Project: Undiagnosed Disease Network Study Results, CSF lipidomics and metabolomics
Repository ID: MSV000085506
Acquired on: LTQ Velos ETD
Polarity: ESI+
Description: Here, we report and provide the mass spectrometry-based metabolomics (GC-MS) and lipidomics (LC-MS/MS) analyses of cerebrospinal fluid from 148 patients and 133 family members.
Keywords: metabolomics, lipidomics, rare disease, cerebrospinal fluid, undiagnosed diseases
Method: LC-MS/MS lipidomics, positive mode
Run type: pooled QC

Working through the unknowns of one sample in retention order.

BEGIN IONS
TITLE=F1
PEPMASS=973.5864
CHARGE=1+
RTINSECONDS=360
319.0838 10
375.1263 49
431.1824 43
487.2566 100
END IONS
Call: Ion formula probably C58H87O8P2+. This scan alone may not settle the call. (p = 0.82).
Chance of each structure for C29H43O4P [2M+H]+: CC(C)(C)c1cc2c(c(C(C)(C)C)c1)OP(=O)(O)Oc1c(cc(C(C)(C)C)cc1C(C)(C)C)C2: 30%; other: 70%

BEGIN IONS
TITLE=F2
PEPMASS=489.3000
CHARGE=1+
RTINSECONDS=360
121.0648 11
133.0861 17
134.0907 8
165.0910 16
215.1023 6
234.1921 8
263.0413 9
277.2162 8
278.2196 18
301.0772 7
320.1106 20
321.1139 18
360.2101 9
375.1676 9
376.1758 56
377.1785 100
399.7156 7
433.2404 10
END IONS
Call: By mass alone: 165.0910 C10H13O2+, 133.0861 C6H13O3+, 121.0648 C8H9O+.

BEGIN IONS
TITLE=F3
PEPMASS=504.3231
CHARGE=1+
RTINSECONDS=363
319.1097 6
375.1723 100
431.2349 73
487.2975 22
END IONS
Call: Ion formula probably C29H47NO4P+. (p = 0.59).
Assigned peaks: 319.1097: C17H20O4P+; 375.1723: C21H28O4P+; 431.2349: C25H36O4P+; 487.2975: C29H44O4P+
Chance of each structure for C29H43O4P [M+NH4]+: CC(C)(C)c1cc2c(c(C(C)(C)C)c1)OP(=O)(O)Oc1c(cc(C(C)(C)C)cc1C(C)(C)C)C2: 47%; other: 53%

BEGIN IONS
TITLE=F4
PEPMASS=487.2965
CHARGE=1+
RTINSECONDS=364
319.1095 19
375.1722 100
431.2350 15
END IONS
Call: Tentatively CC(C)(C)c1cc2c(c(C(C)(C)C)c1)OP(=O)(O)Oc1c(cc(C(C)(C)C)cc1C(C)(C)C)C2 (C29H43O4P, [M+H]+). Class: Organic phosphoric acids and derivatives. (p = 0.54).
Assigned peaks: 319.1095: C17H20O4P+; 375.1722: C21H28O4P+; 431.2350: C25H36O4P+
Chance of each structure for C29H43O4P [M+H]+: CC(C)(C)c1cc2c(c(C(C)(C)C)c1)OP(=O)(O)Oc1c(cc(C(C)(C)C)cc1C(C)(C)C)C2: 54%; CC(C)(C)c1ccc2c(C(C)(C)C)c1Cc1c(C(C)(C)C)ccc(c1C(C)(C)C)OP(=O)(O)O2: 4%; COP1(=O)Oc2c(cc(C(C)(C)C)cc2C(C)(C)C)-c2cc(C(C)(C)C)cc(C(C)(C)C)c2O1: 4%; CC(C)(C)c1cc2c(c(C(C)(C)C)c1)Cc1c(cc(C(C)(C)C)cc1C(C)(C)C)OP(=O)(O)O2: 4%; other: 34%

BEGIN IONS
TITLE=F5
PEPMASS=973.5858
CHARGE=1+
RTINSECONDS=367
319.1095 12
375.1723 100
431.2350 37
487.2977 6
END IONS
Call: Ion formula probably C58H87O8P2+. (p = 0.83).
Assigned peaks: 319.1095: C17H20O4P+; 375.1723: C21H28O4P+; 431.2350: C25H36O4P+; 487.2977: C29H44O4P+
Chance of each structure for C29H43O4P [2M+H]+: CC(C)(C)c1cc2c(c(C(C)(C)C)c1)OP(=O)(O)Oc1c(cc(C(C)(C)C)cc1C(C)(C)C)C2: 30%; other: 70%

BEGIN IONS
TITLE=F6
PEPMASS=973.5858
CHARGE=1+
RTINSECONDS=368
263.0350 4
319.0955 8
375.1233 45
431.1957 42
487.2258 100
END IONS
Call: Ion formula probably C58H87O8P2+. This scan alone may not settle the call.

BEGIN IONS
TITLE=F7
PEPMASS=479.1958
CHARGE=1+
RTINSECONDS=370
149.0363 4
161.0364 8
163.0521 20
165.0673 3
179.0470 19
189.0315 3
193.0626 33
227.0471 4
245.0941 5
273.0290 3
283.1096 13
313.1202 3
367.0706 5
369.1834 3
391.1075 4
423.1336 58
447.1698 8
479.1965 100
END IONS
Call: Ion formula probably C21H37O8P2+. (p = 0.58).
Assigned peaks: 149.0363: C5H10O3P+; 161.0364: C6H10O3P+; 163.0521: C6H12O3P+; 165.0673: C6H14O3P+; 179.0470: C6H12O4P+; 189.0315: C7H10O4P+; 193.0626: C7H14O4P+; 227.0471: C10H12O4P+; 245.0941: C11H18O4P+; 273.0290: C7H15O7P2+; 283.1096: C14H20O4P+; 313.1202: C15H22O5P+; 367.0706: C13H21O8P2+; 369.1834: C19H30O5P+; 391.1075: C16H25O7P2+; 423.1336: C17H29O8P2+; 447.1698: C20H33O7P2+; 479.1965: precursor

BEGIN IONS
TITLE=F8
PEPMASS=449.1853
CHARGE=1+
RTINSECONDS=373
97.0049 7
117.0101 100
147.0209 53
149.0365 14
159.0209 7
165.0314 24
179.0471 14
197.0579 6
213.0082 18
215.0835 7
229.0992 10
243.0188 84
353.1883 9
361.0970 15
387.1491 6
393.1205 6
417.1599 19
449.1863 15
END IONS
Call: Ion formula probably C20H35O7P2+. (p = 0.58).
Assigned peaks: 97.0049: CH6O3P+; 147.0209: C5H8O3P+; 149.0365: C5H10O3P+; 159.0209: C6H8O3P+; 165.0314: C5H10O4P+; 179.0471: C6H12O4P+; 213.0082: C5H11O5P2+; 215.0835: C10H16O3P+; 229.0992: C11H18O3P+; 243.0188: C6H13O6P2+; 353.1883: C19H30O4P+; 361.0970: C15H23O6P2+; 387.1491: C18H29O5P2+; 417.1599: C19H31O6P2+; 449.1863: precursor

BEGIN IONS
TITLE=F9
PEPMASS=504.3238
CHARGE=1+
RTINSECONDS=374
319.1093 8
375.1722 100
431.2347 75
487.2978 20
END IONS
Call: Ion formula probably C29H47NO4P+. (p = 0.59).
Assigned peaks: 319.1093: C17H20O4P+; 375.1722: C21H28O4P+; 431.2347: C25H36O4P+; 487.2978: C29H44O4P+
Chance of each structure for C29H43O4P [M+NH4]+: CC(C)(C)c1cc2c(c(C(C)(C)C)c1)OP(=O)(O)Oc1c(cc(C(C)(C)C)cc1C(C)(C)C)C2: 47%; other: 53%

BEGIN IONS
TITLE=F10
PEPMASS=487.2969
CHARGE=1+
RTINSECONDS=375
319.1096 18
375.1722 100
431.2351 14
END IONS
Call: Tentatively CC(C)(C)c1cc2c(c(C(C)(C)C)c1)OP(=O)(O)Oc1c(cc(C(C)(C)C)cc1C(C)(C)C)C2 (C29H43O4P, [M+H]+). Class: Organic phosphoric acids and derivatives. (p = 0.54).
Assigned peaks: 319.1096: C17H20O4P+; 375.1722: C21H28O4P+; 431.2351: C25H36O4P+
Chance of each structure for C29H43O4P [M+H]+: CC(C)(C)c1cc2c(c(C(C)(C)C)c1)OP(=O)(O)Oc1c(cc(C(C)(C)C)cc1C(C)(C)C)C2: 54%; CC(C)(C)c1ccc2c(C(C)(C)C)c1Cc1c(C(C)(C)C)ccc(c1C(C)(C)C)OP(=O)(O)O2: 4%; COP1(=O)Oc2c(cc(C(C)(C)C)cc2C(C)(C)C)-c2cc(C(C)(C)C)cc(C(C)(C)C)c2O1: 4%; CC(C)(C)c1cc2c(c(C(C)(C)C)c1)Cc1c(cc(C(C)(C)C)cc1C(C)(C)C)OP(=O)(O)O2: 4%; other: 34%

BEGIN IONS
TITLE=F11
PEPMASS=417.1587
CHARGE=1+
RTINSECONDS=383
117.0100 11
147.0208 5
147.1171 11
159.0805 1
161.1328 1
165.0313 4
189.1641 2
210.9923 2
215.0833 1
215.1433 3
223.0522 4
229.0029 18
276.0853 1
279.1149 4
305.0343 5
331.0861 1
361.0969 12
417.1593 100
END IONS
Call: Tentatively CC(C)(C)c1ccc(OP2OCC3(COP(O)OC3)CO2)c(C(C)(C)C)c1 (C19H30O6P2, [M+H]+). (p = 0.58).
Assigned peaks: 147.0208: C5H8O3P+; 147.1171: C11H15+; 159.0805: C11H11O+; 161.1328: C12H17+; 189.1641: C14H21+; 210.9923: C5H9O5P2+; 215.0833: C10H16O3P+; 215.1433: C15H19O+; 223.0522: C11H12O3P+; 229.0029: C5H11O6P2+; 279.1149: C15H20O3P+; 305.0343: C11H15O6P2+; 331.0861: C14H21O5P2+; 361.0969: C15H23O6P2+; 417.1593: precursor
Chance of each structure for C19H30O6P2 [M+H]+: CC(C)(C)c1ccc(OP2OCC3(COP(O)OC3)CO2)c(C(C)(C)C)c1: 58%; other: 42%

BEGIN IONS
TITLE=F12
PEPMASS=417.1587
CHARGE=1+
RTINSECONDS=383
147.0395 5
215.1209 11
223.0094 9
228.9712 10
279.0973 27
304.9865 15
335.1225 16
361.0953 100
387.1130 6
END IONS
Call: Ion formula probably C19H31O6P2+. This scan alone may not settle the call.

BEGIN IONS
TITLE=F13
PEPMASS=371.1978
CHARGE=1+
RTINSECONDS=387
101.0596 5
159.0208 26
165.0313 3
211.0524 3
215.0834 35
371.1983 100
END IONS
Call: Likely metal adduct ion. (p = 0.51)

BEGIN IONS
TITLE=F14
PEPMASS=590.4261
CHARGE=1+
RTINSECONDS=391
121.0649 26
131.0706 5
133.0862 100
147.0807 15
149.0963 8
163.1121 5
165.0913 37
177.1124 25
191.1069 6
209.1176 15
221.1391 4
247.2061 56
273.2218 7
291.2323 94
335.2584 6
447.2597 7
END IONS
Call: Tentatively CCCCCCCCCc1ccc(OCCOCCOCCOCCOCCOCCOCCOCCO)cc1 or a related isomer (C31H56O9, [M+NH4]+). (p = 0.52).
Assigned peaks: 121.0649: C8H9O+; 131.0706: C6H11O3+; 147.0807: C10H11O+; 149.0963: C10H13O+; 163.1121: C11H15O+; 165.0913: C10H13O2+; 191.1069: C12H15O2+; 209.1176: C12H17O3+; 247.2061: C17H27O+; 273.2218: C19H29O+; 291.2323: C19H31O2+; 447.2597: C22H39O9+
Chance of each structure for C31H56O9 [M+NH4]+: CCCCCCCCCc1ccc(OCCOCCOCCOCCOCCOCCOCCOCCO)cc1: 32%; CCCCCCC(C)(C)c1ccc(OCCOCCOCCOCCOCCOCCOCCOCCO)cc1: 6%; CCC(C)CCC(CC)c1ccc(OCCOCCOCCOCCOCCOCCOCCOCCO)cc1: 4%; CCCCC(CCCC)c1ccc(OCCOCCOCCOCCOCCOCCOCCOCCO)cc1: 4%; CCCCCC(C)(CC)c1ccc(OCCOCCOCCOCCOCCOCCOCCOCCO)cc1: 3%; other: 51%

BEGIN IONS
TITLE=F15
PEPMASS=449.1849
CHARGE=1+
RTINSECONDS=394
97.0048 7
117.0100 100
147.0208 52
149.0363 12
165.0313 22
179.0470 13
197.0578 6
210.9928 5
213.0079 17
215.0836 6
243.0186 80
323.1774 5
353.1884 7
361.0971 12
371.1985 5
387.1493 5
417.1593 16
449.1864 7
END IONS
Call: Ion formula probably C20H35O7P2+. (p = 0.58).
Assigned peaks: 97.0048: CH6O3P+; 147.0208: C5H8O3P+; 149.0363: C5H10O3P+; 165.0313: C5H10O4P+; 179.0470: C6H12O4P+; 210.9928: C5H9O5P2+; 213.0079: C5H11O5P2+; 215.0836: C10H16O3P+; 243.0186: C6H13O6P2+; 323.1774: C18H28O3P+; 353.1884: C19H30O4P+; 361.0971: C15H23O6P2+; 387.1493: C18H29O5P2+; 417.1593: C19H31O6P2+; 449.1864: precursor

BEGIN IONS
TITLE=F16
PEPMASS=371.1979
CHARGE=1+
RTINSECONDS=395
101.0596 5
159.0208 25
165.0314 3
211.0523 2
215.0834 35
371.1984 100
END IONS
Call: Likely metal adduct ion. (p = 0.51)

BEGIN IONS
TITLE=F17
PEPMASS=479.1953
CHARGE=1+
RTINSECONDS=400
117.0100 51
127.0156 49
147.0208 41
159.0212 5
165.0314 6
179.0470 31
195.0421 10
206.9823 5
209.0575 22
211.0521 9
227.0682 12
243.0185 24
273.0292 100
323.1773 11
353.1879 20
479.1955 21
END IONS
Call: Likely formula C21H36O8P2 ([M+H]+, ion C21H37O8P2+). (p = 0.81).
Assigned peaks: 127.0156: C2H8O4P+; 147.0208: C5H8O3P+; 159.0212: C6H8O3P+; 165.0314: C5H10O4P+; 179.0470: C6H12O4P+; 195.0421: C6H12O5P+; 206.9823: C2H9O7P2+; 209.0575: C7H14O5P+; 211.0521: C10H12O3P+; 243.0185: C6H13O6P2+; 273.0292: C7H15O7P2+; 323.1773: C18H28O3P+; 353.1879: C19H30O4P+; 479.1955: precursor
Chance of each structure for C21H36O8P2 [M+H]+: COP(=O)(OC)OCC1(CO)COP(Oc2ccc(C(C)(C)C)cc2C(C)(C)C)OC1 (in silico): 13%; other: 87%

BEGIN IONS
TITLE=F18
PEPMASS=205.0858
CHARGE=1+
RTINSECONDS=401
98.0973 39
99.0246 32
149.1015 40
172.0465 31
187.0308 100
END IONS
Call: Ion formula probably C12H13O3+. This scan alone may not settle the call.

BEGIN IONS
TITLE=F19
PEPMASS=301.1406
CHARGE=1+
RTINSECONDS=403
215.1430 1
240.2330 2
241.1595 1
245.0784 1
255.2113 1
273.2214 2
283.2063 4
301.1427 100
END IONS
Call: Composition C16H22NaO4+; not identified further. Another ion of the same compound would help confirm this.

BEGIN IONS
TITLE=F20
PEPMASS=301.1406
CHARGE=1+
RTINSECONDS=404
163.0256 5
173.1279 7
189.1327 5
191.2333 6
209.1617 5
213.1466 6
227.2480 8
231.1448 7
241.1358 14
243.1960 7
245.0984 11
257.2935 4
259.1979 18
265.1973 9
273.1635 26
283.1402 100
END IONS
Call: Composition C16H22NaO4+; not identified further. Another ion of the same compound would help confirm this.

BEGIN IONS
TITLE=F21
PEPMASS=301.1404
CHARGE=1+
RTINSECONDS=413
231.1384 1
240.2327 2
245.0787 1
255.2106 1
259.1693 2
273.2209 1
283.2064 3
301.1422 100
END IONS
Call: Composition C16H22NaO4+; not identified further. Another ion of the same compound would help confirm this.

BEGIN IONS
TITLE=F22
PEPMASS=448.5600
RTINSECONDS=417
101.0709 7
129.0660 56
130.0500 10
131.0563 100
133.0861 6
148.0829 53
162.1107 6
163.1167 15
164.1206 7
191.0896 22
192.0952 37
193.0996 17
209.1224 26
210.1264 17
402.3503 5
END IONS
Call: By mass alone: 133.0861 C6H13O3+, 130.0500 C5H8NO3+, 129.0660 C5H9N2O2+, 101.0709 C4H9N2O+.

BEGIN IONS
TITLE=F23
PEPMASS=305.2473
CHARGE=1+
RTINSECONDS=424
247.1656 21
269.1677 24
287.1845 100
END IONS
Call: Composition C20H33O2+; not identified further. This scan alone may not settle the call. Much of the strong signal is not assigned to this ion.

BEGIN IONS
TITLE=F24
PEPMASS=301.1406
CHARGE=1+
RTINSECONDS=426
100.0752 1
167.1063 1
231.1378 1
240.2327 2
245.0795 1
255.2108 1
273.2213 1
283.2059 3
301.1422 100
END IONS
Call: Composition C16H22NaO4+; not identified further. Another ion of the same compound would help confirm this.

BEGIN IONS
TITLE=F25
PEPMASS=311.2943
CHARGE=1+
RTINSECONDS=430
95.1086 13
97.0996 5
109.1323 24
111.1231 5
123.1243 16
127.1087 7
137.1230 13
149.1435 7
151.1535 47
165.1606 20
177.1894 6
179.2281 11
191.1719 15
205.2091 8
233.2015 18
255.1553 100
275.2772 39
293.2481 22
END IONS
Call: Composition C20H39O2+; not identified further. This scan alone may not settle the call. Much of the strong signal is not assigned to this ion.
